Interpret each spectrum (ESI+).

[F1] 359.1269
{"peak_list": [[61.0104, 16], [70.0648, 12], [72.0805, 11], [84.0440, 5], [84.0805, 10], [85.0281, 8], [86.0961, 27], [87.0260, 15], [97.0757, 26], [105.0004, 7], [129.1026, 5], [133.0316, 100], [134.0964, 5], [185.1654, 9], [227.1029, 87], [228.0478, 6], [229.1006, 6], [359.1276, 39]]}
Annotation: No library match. Candidate ion formulas, none certain: C15H23N2O6S+, score 0.55. The first would be C15H22N2O6S as [M+H]+. Under C15H23N2O6S+: main product ions: 229.1006 C10H17N2O2S+, 228.0478 C13H10NOS+, 227.1029 C10H15N2O4+, 134.0964 C9H12N+, 133.0316 C5H9O2S+, 129.1026 C6H13N2O+, 105.0004 C3H5O2S+, 97.0757 C5H9N2+, 87.0260 C4H7S+, 86.0961 C5H12N+, 85.0281 C4H5O2+, 84.0805 C5H10N+, 84.0440 C4H6NO+, 72.0805 C4H10N+, 70.0648 C4H8N+, 61.0104 C2H5S+. tR 2.4 min.

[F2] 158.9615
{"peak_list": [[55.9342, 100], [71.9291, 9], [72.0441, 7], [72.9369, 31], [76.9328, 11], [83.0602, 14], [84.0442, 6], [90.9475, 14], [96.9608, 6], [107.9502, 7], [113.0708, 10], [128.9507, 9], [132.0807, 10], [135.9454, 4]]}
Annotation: Reads as inorganic or metal-containing ion. tR 2.4 min.

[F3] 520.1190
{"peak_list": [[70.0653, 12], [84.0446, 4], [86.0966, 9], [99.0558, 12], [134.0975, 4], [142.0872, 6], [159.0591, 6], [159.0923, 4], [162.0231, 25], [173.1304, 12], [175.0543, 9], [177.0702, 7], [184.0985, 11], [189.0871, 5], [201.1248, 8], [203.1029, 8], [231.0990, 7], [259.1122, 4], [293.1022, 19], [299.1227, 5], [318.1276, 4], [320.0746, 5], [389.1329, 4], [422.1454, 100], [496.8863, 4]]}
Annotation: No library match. Formula: undetermined. Fragments with one fitting formula: 99.0558 C4H7N2O+, 86.0966 C5H12N+, 70.0653 C4H8N+. tR 2.4 min.

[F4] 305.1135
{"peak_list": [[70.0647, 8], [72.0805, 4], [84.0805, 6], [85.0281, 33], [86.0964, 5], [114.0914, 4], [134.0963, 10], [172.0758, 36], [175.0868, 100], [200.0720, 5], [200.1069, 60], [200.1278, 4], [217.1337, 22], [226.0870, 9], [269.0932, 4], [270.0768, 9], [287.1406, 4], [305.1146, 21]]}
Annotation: Tentative composition C15H17N2O5+. tR 2.4 min.
Peak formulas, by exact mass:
  70.0647: C4H8N+
  72.0805: C4H10N+
  84.0805: C5H10N+
  85.0281: C4H5O2+
  86.0964: C5H12N+
  114.0914: C6H12NO+
  134.0963: C9H12N+
  172.0758: C11H10NO+
  175.0868: C10H11N2O+
  200.1069: C13H14NO+
  217.1337: C13H17N2O+ (C2O4 lost)
  226.0870: C14H12NO2+ (CH5NO3 lost)
  270.0768: C15H12NO4+ (H2O + NH3 lost)
  305.1146: C15H17N2O5+ (precursor)

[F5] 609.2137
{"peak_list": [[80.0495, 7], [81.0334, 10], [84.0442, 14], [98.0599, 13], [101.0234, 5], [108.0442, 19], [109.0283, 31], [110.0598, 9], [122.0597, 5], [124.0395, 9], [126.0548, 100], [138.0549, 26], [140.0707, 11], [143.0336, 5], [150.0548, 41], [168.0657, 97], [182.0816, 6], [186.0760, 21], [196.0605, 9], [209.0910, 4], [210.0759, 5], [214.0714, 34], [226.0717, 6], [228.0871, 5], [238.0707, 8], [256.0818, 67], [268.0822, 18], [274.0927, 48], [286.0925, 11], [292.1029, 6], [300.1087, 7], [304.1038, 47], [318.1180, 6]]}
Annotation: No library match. Candidate ion formulas, none certain: C24H37N2O16+, score 0.84. Under C24H37N2O16+: assigned ions: 318.1180 C13H20NO8+, 300.1087 C13H18NO7+, 292.1029 C11H18NO8+, 286.0925 C12H16NO7+, 274.0927 C11H16NO7+, 268.0822 C12H14NO6+, 256.0818 C11H14NO6+, 238.0707 C11H12NO5+, 228.0871 C10H14NO5+, 226.0717 C10H12NO5+, 214.0714 C9H12NO5+, 210.0759 C10H12NO4+, 209.0910 C10H13N2O3+, 196.0605 C9H10NO4+, 186.0760 C8H12NO4+, 182.0816 C9H12NO3+, 168.0657 C8H10NO3+, 150.0548 C8H8NO2+, 143.0336 C6H7O4+, 140.0707 C7H10NO2+, 138.0549 C7H8NO2+, 126.0548 C6H8NO2+, 124.0395 C6H6NO2+, 122.0597 C7H8NO+, 110.0598 C6H8NO+, 109.0283 C6H5O2+, 108.0442 C6H6NO+, 101.0234 C4H5O3+, 98.0599 C5H8NO+, 84.0442 C4H6NO+, 81.0334 C5H5O+, 80.0495 C5H6N+. tR 2.4 min.

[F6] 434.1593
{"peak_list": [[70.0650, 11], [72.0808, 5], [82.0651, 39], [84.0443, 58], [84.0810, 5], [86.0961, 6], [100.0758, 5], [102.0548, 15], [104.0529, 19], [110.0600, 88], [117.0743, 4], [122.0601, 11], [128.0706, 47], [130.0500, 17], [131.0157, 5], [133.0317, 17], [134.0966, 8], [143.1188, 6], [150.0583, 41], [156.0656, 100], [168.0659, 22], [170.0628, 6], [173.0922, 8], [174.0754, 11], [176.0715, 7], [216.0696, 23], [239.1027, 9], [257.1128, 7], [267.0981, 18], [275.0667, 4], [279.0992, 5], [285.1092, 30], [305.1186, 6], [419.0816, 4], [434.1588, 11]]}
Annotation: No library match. Candidate ion formulas, none certain: C17H28N3O8S+, score 0.39. Fragments with one fitting formula: 173.0922 C7H13N2O3+, 168.0659 C8H10NO3+, 156.0656 C7H10NO3+, 134.0966 C9H12N+, 130.0500 C5H8NO3+, 128.0706 C6H10NO2+, 122.0601 C7H8NO+, 110.0600 C6H8NO+, 102.0548 C4H8NO2+, 86.0961 C5H12N+, 84.0810 C5H10N+, 84.0443 C4H6NO+, 82.0651 C5H8N+, 72.0808 C4H10N+, 70.0650 C4H8N+. tR 2.4 min.

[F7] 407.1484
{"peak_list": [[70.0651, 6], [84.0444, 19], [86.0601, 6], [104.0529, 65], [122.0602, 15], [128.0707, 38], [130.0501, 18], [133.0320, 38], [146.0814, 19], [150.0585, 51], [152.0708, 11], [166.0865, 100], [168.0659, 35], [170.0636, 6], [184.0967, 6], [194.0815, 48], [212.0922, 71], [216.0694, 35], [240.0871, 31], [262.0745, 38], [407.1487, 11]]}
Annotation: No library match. Candidate ion formulas, none certain: C16H27N2O8S+, score 0.58. Under C16H27N2O8S+: fragment formulas: 262.0745 C10H16NO5S+, 240.0871 C11H14NO5+, 216.0694 C9H14NO3S+, 212.0922 C10H14NO4+, 194.0815 C10H12NO3+, 184.0967 C9H14NO3+, 170.0636 C8H12NOS+, 168.0659 C8H10NO3+, 166.0865 C9H12NO2+, 152.0708 C8H10NO2+, 150.0585 C5H12NO2S+, 146.0814 C6H12NO3+, 133.0320 C5H9O2S+, 130.0501 C5H8NO3+, 128.0707 C6H10NO2+, 122.0602 C7H8NO+, 104.0529 C4H10NS+, 86.0601 C4H8NO+, 84.0444 C4H6NO+, 70.0651 C4H8N+. tR 2.4 min.

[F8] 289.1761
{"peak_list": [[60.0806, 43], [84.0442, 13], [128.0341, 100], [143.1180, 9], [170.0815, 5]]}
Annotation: Tentative composition C13H25N2O5+. tR 2.4 min.
Peak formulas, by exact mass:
  60.0806: C3H10N+
  84.0442: C4H6NO+
  128.0341: C5H6NO3+
  143.1180: C7H15N2O+
  170.0815: C8H12NO3+

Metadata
Species: Amycolatopsis japonicum
Acquired on: Orbitrap ID-X
Preparation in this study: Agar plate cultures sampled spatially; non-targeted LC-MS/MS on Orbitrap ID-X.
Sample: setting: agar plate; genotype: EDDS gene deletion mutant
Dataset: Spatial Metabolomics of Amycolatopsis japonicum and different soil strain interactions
